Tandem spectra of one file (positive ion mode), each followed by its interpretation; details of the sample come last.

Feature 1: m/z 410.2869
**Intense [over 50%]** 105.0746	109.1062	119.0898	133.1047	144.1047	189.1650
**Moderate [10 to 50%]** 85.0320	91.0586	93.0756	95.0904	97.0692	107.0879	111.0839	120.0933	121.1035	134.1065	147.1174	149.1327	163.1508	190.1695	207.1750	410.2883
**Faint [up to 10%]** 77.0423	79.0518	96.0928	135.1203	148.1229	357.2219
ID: Low-mass fragments fit 149.1327 C11H17+, 147.1174 C11H15+. Elutes at 349 s.

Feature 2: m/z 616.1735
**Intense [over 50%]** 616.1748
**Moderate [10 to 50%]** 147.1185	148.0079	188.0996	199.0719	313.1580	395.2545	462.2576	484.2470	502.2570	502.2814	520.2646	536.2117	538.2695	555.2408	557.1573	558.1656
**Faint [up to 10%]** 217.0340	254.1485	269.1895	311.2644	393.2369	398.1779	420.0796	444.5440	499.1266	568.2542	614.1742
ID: Losses from the precursor: HPO3 to 536.2117. Low-mass fragments fit 147.1185 C11H15+. Elutes at 358 s.

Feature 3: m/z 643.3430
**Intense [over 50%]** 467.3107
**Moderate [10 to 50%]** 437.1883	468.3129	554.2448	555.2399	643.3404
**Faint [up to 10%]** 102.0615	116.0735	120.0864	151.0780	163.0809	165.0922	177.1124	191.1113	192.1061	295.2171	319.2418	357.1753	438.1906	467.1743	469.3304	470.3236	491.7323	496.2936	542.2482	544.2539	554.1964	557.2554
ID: Best ion formula, uncertain: C34H52NaO10+. A better scan would help confirm this. Elutes at 361 s.

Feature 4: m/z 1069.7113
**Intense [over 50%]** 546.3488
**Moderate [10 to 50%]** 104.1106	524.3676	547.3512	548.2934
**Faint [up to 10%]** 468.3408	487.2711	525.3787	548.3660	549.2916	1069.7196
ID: Best ion formula, uncertain: C52H108N2NaO14P2+. Much of the strong signal is not assigned to this ion. Elutes at 438 s.

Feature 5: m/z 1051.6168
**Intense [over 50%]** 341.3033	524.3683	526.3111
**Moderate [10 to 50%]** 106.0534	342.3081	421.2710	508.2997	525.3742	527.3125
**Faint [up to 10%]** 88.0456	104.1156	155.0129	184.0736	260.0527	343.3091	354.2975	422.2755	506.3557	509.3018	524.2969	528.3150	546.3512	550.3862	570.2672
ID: Best ion formula, uncertain: C48H97N2O18P2+. Much of the strong signal is not assigned to this ion. Elutes at 444 s.

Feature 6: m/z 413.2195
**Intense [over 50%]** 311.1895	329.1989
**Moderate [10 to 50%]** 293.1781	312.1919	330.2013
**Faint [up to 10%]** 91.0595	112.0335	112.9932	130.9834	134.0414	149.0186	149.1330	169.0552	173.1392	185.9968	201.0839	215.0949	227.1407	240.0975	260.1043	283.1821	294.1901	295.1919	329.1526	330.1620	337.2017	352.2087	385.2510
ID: Candidate ion formulas, none certain: C19H33N4O4S+, score 0.09. Elutes at 456 s.

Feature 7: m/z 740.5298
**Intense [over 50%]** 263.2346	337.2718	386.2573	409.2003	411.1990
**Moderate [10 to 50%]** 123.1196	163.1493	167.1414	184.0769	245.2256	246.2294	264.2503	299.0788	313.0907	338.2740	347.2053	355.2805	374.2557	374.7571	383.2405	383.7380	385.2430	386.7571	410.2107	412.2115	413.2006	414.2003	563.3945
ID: Low-mass fragments fit 163.1493 C12H19+. Elutes at 473 s.

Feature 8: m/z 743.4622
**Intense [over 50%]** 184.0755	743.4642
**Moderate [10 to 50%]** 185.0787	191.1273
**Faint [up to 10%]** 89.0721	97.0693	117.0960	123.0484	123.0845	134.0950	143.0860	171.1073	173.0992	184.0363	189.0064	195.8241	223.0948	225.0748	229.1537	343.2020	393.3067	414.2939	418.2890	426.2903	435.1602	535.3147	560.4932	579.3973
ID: Low-mass fragments fit 143.0860 C11H11+, 89.0721 C3H9N2O+. Elutes at 519 s.

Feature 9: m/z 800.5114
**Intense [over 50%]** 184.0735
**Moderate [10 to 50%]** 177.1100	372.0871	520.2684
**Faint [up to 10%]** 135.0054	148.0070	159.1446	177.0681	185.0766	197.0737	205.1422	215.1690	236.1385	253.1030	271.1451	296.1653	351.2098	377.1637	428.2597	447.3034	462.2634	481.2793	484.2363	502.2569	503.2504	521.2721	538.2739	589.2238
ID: Best ion formula, uncertain: C44H76NNaO8P+. Another ion of the same compound would help confirm this. Elutes at 546 s.

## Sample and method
Organism or sample type: Mus musculus
Instrument: maXis 4G
Study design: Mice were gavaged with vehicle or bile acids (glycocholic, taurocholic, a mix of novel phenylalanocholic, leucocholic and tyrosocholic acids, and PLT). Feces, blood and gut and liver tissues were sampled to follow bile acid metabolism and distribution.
Treatment: PLT bile acid gavage
Material: ileum
Extract: methanol-water (7:3)
Title: Bile acids gavage experiment
